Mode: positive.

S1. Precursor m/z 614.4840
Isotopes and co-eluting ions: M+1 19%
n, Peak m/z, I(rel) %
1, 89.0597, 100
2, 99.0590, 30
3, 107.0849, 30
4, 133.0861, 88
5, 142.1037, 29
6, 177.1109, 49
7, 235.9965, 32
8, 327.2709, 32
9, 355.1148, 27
Best ion formula, uncertain: C31H68NO10+. It comes off at 9.0 min. Energy setting: 30.
Annotated peaks: 89.0597 C4H9O2+; 107.0849 C8H11+; 133.0861 C6H13O3+; 177.1109 C8H17O4+
Possible structures for C31H64O10 [M+NH4]+ (probability): CCCCCCCCCCCCCOCCOCCOCCOCCOCCOCCOCCOCCOCCO: 0.17; not listed: 0.83

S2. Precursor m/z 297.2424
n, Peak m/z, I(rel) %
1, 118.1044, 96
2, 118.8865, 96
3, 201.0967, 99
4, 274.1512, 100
Best ion formula, uncertain: C18H33O3+. A better scan would help confirm this. Much of the strong signal is not assigned to this ion. The spectrum may be mixed. It comes off at 9.0 min. Energy setting: 30.

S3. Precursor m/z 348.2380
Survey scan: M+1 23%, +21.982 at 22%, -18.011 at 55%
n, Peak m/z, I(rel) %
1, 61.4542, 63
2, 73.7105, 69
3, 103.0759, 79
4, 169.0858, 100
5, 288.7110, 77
Best ion formula, uncertain: C17H34NO6+. Much of the strong signal is not assigned to this ion. It comes off at 9.0 min. Energy setting: 30.

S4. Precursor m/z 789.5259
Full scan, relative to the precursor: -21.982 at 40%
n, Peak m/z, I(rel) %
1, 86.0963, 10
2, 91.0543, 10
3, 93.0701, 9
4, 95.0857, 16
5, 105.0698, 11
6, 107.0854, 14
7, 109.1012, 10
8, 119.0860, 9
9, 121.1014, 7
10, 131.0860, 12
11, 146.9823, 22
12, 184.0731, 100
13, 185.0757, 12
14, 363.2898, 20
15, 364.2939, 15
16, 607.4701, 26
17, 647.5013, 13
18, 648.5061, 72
Ion formula C45H75NO8P+; adduct and structure open. Likely class: Glycerophospholipids. What was isolated is the M+1 isotope of that ion. It comes off at 9.0 min. Energy setting: 30.

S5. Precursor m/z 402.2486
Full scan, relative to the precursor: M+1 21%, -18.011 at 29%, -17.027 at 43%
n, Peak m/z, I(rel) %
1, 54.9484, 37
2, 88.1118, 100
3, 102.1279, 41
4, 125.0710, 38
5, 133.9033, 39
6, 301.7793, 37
Best ion formula, uncertain: C20H36NO7+. A better scan would help confirm this. Much of the strong signal is not assigned to this ion. It comes off at 9.0 min. Energy setting: 30.

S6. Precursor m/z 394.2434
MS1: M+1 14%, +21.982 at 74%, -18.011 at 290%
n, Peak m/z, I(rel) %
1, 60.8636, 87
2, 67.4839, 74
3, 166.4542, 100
Best ion formula, uncertain: C18H36NO8+. Another ion of the same compound would help confirm this. Much of the strong signal is not assigned to this ion. It comes off at 9.1 min. Energy setting: 30.

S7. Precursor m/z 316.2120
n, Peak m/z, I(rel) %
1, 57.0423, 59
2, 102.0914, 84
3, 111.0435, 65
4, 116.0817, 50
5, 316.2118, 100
Best ion formula, uncertain: C16H30NO5+. A better scan would help confirm this. The spectrum may be mixed. It comes off at 9.0 min. Energy setting: 30.
Annotated peaks: 102.0914 C5H12NO+; 111.0435 C6H7O2+; 316.2118 C16H30NO5+ precursor

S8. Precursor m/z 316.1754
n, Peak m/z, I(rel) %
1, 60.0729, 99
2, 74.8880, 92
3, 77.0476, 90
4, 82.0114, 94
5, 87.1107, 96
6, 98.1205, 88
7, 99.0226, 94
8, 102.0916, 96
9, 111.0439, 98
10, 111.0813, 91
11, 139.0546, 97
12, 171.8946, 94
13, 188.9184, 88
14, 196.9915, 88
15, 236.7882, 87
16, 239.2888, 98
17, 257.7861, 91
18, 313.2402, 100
Best ion formula, uncertain: C15H26NO6+. A better scan would help confirm this. Much of the strong signal is not assigned to this ion. The spectrum may be mixed. It comes off at 9.1 min. Energy setting: 30.

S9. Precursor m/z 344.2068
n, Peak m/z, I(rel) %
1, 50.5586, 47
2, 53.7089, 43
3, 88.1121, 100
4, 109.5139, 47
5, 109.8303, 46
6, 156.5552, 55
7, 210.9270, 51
Best ion formula, uncertain: C17H30NO6+. Another ion of the same compound would help confirm this. Much of the strong signal is not assigned to this ion. The spectrum may be mixed. It comes off at 9.0 min. Energy setting: 30.

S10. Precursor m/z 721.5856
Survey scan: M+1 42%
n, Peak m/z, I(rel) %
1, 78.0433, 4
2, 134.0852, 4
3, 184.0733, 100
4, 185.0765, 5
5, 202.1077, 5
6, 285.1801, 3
Probably SM 34:0;O3, C39H81N2O7P, as [M+H]+. It comes off at 9.1 min. Energy setting: 30.
Annotated peaks: 184.0733 C5H15NO4P+; 202.1077 C9H16NO4+

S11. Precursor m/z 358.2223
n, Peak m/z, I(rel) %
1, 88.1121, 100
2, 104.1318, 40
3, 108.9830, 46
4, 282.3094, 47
Best ion formula, uncertain: C18H32NO6+. Another ion of the same compound would help confirm this. Much of the strong signal is not assigned to this ion. The spectrum may be mixed. It comes off at 9.1 min. Energy setting: 30.

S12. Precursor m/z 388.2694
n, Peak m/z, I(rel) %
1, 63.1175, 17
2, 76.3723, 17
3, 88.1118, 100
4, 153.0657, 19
Best ion formula, uncertain: C20H38NO6+. A better scan would help confirm this. The spectrum may be mixed. It comes off at 9.0 min. Energy setting: 30.
Annotated peaks: 88.1118 C5H14N+

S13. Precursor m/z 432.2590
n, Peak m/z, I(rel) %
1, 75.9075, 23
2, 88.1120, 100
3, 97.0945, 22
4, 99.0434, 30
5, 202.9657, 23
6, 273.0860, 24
Small ions: 99.0434 C5H7O2+, 88.1120 C5H14N+. The spectrum may be mixed. It comes off at 9.0 min. Energy setting: 30.

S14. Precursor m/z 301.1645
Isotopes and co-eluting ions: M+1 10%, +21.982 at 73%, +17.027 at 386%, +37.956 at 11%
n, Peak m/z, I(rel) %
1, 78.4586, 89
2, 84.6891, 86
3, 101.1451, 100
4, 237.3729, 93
Best ion formula, uncertain: C15H25O6+. Another ion of the same compound would help confirm this. Much of the strong signal is not assigned to this ion. It comes off at 9.0 min. Energy setting: 30.

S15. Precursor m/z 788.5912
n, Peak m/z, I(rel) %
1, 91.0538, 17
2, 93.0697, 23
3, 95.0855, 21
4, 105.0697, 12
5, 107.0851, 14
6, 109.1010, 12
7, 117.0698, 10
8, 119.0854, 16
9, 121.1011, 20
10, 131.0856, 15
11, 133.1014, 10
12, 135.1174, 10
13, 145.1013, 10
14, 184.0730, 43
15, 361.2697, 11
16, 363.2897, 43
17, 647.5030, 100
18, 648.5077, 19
Best ion formula, uncertain: C42H83N3O8P+. Another ion of the same compound would help confirm this. The spectrum may be mixed. It comes off at 9.0 min. Energy setting: 30.
Annotated peaks: 91.0538 C7H7+; 93.0697 C7H9+; 95.0855 C7H11+; 105.0697 C8H9+; 107.0851 C8H11+; 109.1010 C8H13+; 117.0698 C9H9+; 119.0854 C9H11+; 121.1011 C9H13+; 131.0856 C10H11+; 133.1014 C10H13+; 135.1174 C10H15+; 145.1013 C11H13+; 184.0730 C5H15NO4P+; 361.2697 C18H37N2O5+; 363.2897 C23H39O3+; 647.5030 C39H70NO4P+•

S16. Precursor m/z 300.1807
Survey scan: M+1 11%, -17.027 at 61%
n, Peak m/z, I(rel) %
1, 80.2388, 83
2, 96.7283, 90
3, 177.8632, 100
Best ion formula, uncertain: C15H26NO5+. A better scan would help confirm this. Much of the strong signal is not assigned to this ion. It comes off at 9.0 min. Energy setting: 30.

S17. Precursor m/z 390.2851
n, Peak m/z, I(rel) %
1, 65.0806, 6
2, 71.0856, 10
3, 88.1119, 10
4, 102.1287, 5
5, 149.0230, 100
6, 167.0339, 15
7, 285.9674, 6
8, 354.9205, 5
Best ion formula, uncertain: C20H40NO6+. Another ion of the same compound would help confirm this. The spectrum may be mixed. It comes off at 9.1 min. Energy setting: 30.
Annotated peaks: 71.0856 C5H11+; 88.1119 C5H14N+; 149.0230 C8H5O3+; 167.0339 C8H7O4+

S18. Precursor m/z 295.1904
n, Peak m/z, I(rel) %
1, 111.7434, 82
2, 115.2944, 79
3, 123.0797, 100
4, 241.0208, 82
Ion formula C17H27O4+; adduct and structure open. A better scan would help confirm this. The spectrum may be mixed. It comes off at 9.1 min. Energy setting: 30.

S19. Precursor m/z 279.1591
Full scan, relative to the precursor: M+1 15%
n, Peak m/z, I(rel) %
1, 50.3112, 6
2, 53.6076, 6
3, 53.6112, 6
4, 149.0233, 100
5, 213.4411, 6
C16H23O4+; most likely C16H22O4 as [M+H]+. No structure assigned. Likely class: Benzene and substituted derivatives. A better scan would help confirm this. It comes off at 9.0 min. Energy setting: 30.
Annotated peaks: 149.0233 C8H5O3+
Possible structures for C16H22O4 [M+H]+ (probability): Dibutyl phthalate, CCCCOC(=O)c1ccccc1C(=O)OCCCC: 0.30; Diisobutyl phthalate, CC(C)COC(=O)c1ccccc1C(=O)OCC(C)C: 0.13; not listed: 0.57

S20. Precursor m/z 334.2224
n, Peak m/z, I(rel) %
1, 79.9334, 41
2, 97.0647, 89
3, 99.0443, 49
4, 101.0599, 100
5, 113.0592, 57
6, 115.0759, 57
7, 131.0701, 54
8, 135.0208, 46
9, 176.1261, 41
C16H32NO6+; most likely C16H28O6 as [M+NH4]+. No structure assigned. The spectrum may be mixed. It comes off at 9.0 min. Energy setting: 30.
Annotated peaks: 97.0647 C6H9O+; 99.0443 C5H7O2+; 101.0599 C5H9O2+; 113.0592 C6H9O2+; 115.0759 C6H11O2+; 131.0701 C6H11O3+

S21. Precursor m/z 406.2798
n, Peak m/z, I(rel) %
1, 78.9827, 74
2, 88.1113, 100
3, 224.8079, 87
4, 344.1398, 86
Best ion formula, uncertain: C20H40NO7+. Another ion of the same compound would help confirm this. Much of the strong signal is not assigned to this ion. The spectrum may be mixed. It comes off at 9.0 min. Energy setting: 30.

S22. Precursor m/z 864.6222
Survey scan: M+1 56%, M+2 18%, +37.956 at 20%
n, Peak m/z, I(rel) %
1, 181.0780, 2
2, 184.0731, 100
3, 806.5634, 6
Best ion formula, uncertain: C48H87N3O8P+. Another ion of the same compound would help confirm this. It comes off at 9.0 min. Energy setting: 30.
Annotated peaks: 184.0731 C5H15NO4P+

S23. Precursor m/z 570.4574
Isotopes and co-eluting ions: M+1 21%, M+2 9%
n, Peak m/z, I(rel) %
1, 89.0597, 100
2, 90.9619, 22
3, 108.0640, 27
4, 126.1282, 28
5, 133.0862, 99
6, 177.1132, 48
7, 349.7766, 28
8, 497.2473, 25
Best ion formula, uncertain: C29H64NO9+. A better scan would help confirm this. It comes off at 9.1 min. Energy setting: 30.
Annotated peaks: 89.0597 C4H9O2+; 133.0862 C6H13O3+

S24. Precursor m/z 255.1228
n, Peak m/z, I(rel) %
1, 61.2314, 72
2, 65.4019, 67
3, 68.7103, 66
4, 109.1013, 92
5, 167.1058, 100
Best ion formula, uncertain: C13H19O5+. Much of the strong signal is not assigned to this ion. The spectrum may be mixed. It comes off at 9.1 min. Energy setting: 30.

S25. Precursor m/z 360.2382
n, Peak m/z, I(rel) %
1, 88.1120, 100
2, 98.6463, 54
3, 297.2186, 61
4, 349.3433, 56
Best ion formula, uncertain: C18H34NO6+. A better scan would help confirm this. Much of the strong signal is not assigned to this ion. The spectrum may be mixed. It comes off at 9.0 min. Energy setting: 30.

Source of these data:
Organism or sample type: Caenorhabditis elegans
MS platform: Thermo Orbitrap ID-X Tribrid
Medium: NGM plates with OP50, 51 mM NaCl
Material: whole worms (day 1 adults)
Method: positive mode lipidomics, C18
Time: day 1 adult
Genotype: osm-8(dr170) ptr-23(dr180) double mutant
This injection: sample source: C.Elegans tissue
Study: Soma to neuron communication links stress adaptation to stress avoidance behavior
